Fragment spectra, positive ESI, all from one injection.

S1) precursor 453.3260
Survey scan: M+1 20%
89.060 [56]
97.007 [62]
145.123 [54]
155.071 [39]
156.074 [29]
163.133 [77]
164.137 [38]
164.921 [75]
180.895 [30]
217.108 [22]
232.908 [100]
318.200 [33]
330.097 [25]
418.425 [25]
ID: The ion is C22H46NO8+. What was isolated is the M+1 isotope of that ion. Elutes at 0.2 min. Collision energy 27.5.

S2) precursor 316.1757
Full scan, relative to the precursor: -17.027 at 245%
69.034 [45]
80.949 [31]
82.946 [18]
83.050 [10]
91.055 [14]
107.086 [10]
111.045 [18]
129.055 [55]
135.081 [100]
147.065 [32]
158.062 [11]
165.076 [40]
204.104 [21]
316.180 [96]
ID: Small ions: 165.076 C6H13O5+, 147.065 C6H11O4+, 135.081 C9H11O+, 129.055 C6H9O3+, 111.045 C6H7O2+. Elutes at 0.9 min. Collision energy 27.5.

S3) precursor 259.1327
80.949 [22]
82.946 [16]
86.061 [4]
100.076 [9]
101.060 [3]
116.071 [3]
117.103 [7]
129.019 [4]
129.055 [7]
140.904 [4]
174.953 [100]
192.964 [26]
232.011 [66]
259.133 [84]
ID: Small ions: 129.055 C6H9O3+, 117.103 C5H13N2O+, 100.076 C5H10NO+. The spectrum may be mixed. Elutes at 0.9 min. Collision energy 27.5.

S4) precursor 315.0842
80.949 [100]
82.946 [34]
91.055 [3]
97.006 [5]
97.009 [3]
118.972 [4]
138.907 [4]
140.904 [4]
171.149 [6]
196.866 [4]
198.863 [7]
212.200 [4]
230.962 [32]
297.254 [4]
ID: The ion is C12H20KO7+. This ion alone may not settle the call. Much of the strong signal is not assigned to this ion. The spectrum may be mixed. Elutes at 0.9 min. Collision energy 27.5.

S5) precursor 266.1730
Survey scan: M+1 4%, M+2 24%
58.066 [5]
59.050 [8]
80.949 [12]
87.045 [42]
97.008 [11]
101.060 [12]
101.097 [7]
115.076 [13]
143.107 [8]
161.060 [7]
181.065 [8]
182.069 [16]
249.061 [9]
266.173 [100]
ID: Small ions: 143.107 C8H15O2+, 115.076 C6H11O2+, 101.097 C6H13O+, 101.060 C5H9O2+. Elutes at 0.9 min. Collision energy 27.5.

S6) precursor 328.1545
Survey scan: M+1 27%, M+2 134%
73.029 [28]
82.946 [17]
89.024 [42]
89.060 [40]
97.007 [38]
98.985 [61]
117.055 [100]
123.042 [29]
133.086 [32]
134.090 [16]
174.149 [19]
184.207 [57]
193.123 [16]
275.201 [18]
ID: Small ions: 174.149 C9H20NO2+, 133.086 C6H13O3+, 117.055 C5H9O3+, 89.060 C4H9O2+, 89.024 C3H5O3+. Possible markers: 133.086 (polyethylene glycol unit), 89.060 (polyethylene glycol unit). Elutes at 1.0 min. Collision energy 27.5.

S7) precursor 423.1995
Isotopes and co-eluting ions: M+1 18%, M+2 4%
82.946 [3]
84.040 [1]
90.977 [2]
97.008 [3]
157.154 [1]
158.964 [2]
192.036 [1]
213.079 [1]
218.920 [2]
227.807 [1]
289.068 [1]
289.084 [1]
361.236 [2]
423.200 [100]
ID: Best ion formula, uncertain: C17H36KO9+. This ion alone may not settle the call. Elutes at 1.0 min. Collision energy 27.5.

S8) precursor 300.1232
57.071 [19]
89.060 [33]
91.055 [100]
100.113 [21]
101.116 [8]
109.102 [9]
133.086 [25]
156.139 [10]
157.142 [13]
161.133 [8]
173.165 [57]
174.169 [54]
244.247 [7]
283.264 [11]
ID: Best ion formula, uncertain: C17H18NO4+. The call may need more than this one scan. The spectrum may be mixed. Elutes at 1.0 min. Collision energy 27.5.

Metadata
Sample origin: Homo sapiens
MS platform: Thermo Q Exactive Orbitrap
Method: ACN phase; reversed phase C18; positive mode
Extract: ACN phase
Time: day 0
Material: Adipocyte spheroids
Strain: TERT-hWA
Treatment: adipogenic differentiation cocktail
Project: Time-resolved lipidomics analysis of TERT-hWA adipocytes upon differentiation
